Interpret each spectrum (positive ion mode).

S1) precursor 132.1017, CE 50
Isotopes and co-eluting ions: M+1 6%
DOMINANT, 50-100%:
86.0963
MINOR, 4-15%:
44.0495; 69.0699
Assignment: [M+H]+ of C6H13NO2; probably Leucine, CC(C)CC(N)C(=O)O or a near isomer. Class: Carboxylic acids and derivatives. Estimated probability 0.82. Retention time: 511 s.
Peak formulas, by exact mass: m/z 86.0963 C5H12N+ (loss of CH2O2) | m/z 69.0699 C5H9+ (loss of CH5NO2) | m/z 44.0495 C2H6N+ (loss of C4H8O2)
Candidates for C6H13NO2 [M+H]+, with the chance of each: Leucine, CC(C)CC(N)C(=O)O, p=82% | other, p=18%

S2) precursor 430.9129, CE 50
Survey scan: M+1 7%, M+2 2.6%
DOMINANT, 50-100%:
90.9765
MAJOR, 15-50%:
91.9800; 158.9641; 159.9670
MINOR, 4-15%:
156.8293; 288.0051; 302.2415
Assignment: Reads as inorganic or metal-containing ion. Estimated probability 0.80. Retention time: 512 s.

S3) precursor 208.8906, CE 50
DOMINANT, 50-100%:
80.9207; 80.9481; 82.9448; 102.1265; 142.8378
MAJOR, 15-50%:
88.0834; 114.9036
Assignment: Reads as inorganic or metal-containing ion. Estimated probability 0.65. Retention time: 513 s.

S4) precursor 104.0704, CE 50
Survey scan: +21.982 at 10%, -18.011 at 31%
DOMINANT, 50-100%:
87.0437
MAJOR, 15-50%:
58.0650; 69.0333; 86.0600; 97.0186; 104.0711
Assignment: Likely gamma-Aminobutyric acid, NCCCC(=O)O (C4H9NO2, [M+H]+). Estimated probability 0.74. Retention time: 513 s.
Peak formulas, by exact mass: m/z 104.0711 precursor | m/z 87.0437 C4H7O2+ (loss of NH3) | m/z 86.0600 C4H8NO+ (loss of H2O) | m/z 69.0333 C4H5O+ (loss of H2O + NH3) | m/z 58.0650 C3H8N+ (loss of CH2O2)
Candidates for C4H9NO2 [M+H]+, with the chance of each: gamma-Aminobutyric acid, NCCCC(=O)O, p=74% | other, p=26%

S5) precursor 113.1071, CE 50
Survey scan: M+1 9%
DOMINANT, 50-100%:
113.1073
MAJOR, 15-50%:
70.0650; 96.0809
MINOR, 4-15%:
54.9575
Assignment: Ion C6H13N2+, likely [M+H]+ of C6H12N2; structure open. Estimated probability 0.75. Retention time: 514 s.
Peak formulas, by exact mass: m/z 113.1073 precursor | m/z 96.0809 C6H10N+ (loss of NH3) | m/z 70.0650 C4H8N+ (loss of C2H5N)

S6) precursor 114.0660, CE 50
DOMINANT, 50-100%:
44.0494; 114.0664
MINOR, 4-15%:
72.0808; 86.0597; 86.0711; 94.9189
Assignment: Likely Creatinine, CN1CC(=O)NC1=N (C4H7N3O, [M+H]+). Class: Carboxylic acids and derivatives. Estimated probability 0.87. Retention time: 514 s.
Peak formulas, by exact mass: m/z 114.0664 precursor | m/z 86.0711 C3H8N3+ (loss of CO) | m/z 44.0494 C2H6N+ (loss of C2H2N2O)
Candidates for C4H7N3O [M+H]+, with the chance of each: Creatinine, CN1CC(=O)NC1=N, p=87% | other, p=13%

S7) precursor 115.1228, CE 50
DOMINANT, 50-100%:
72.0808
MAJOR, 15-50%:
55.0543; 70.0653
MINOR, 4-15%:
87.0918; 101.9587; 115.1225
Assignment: Ion C6H15N2+, likely [M+H]+ of C6H14N2; structure open. Estimated probability 0.74. Retention time: 514 s.
Peak formulas, by exact mass: m/z 115.1225 precursor | m/z 87.0918 C4H11N2+ (loss of C2H4) | m/z 72.0808 C4H10N+ (loss of C2H5N) | m/z 70.0653 C4H8N+ (loss of C2H7N) | m/z 55.0543 C4H7+ (loss of C2H8N2)
Candidates for C6H14N2 [M+H]+, with the chance of each: 2,4,5-trimethylimidazolidine, CC1NC(C)C(C)N1, p=5% | 2-methyl-1,3-diazepane, CC1NCCCCN1, p=4% | N'-ethenylbutane-1,4-diamine, C=CNCCCCN, p=4% | 2-(aziridin-1-yl)-2-methylpropan-1-amine, CC(C)(CN)N1CC1, p=3% | other, p=84%

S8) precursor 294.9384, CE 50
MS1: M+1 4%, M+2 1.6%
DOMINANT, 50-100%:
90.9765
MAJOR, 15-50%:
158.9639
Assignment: Reads as inorganic or metal-containing ion. Estimated probability 0.65. Retention time: 514 s.

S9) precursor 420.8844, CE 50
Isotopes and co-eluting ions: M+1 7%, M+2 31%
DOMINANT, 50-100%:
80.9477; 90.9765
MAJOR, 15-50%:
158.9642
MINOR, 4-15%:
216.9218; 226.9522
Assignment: Reads as inorganic or metal-containing ion. Estimated probability 0.80. Retention time: 514 s.

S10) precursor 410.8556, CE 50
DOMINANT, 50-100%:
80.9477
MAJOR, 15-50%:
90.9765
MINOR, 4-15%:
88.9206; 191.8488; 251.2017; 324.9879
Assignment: Likely salt cluster ion: C4O4Cl2F6Na5+. Estimated probability 0.78. Retention time: 514 s.

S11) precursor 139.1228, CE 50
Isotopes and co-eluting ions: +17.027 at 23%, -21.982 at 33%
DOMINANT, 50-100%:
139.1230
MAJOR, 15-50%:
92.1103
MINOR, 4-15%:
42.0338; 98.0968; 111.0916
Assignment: Ion formula C8H15N2+; adduct and structure open. Estimated probability 0.94. Retention time: 515 s.
Peak formulas, by exact mass: m/z 139.1230 precursor | m/z 111.0916 C6H11N2+ (loss of C2H4) | m/z 98.0968 C6H12N+ (loss of C2H3N) | m/z 42.0338 C2H4N+ (loss of C6H11N)

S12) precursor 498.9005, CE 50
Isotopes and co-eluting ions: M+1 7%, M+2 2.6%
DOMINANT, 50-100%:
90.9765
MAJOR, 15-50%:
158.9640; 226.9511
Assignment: Likely salt cluster ion: C7H3O10F6Na6+. Estimated probability 0.96. Retention time: 515 s.

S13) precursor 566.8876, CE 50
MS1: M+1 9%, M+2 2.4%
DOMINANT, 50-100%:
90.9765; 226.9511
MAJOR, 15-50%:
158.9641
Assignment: Reads as inorganic or metal-containing ion. Estimated probability 0.80. Retention time: 515 s.

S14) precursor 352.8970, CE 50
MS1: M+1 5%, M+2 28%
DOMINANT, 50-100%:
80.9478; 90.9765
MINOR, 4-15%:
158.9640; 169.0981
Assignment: Reads as inorganic or metal-containing ion. Estimated probability 0.80. Retention time: 515 s.

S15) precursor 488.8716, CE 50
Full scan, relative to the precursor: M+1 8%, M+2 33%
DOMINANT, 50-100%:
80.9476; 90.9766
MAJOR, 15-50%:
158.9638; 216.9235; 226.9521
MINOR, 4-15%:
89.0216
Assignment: Reads as inorganic or metal-containing ion. Estimated probability 0.80. Retention time: 515 s.

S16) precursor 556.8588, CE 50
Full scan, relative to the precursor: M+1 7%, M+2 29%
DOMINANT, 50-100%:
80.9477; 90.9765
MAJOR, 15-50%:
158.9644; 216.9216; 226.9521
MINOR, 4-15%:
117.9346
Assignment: Reads as inorganic or metal-containing ion. Estimated probability 0.80. Retention time: 515 s.

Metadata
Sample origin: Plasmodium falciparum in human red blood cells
Instrument: Thermo Orbitrap Exploris 240
Strain: PfD7-GFP
Health: infected
Dose: 41 µM
Material: red blood cells
Time: 12 h
Run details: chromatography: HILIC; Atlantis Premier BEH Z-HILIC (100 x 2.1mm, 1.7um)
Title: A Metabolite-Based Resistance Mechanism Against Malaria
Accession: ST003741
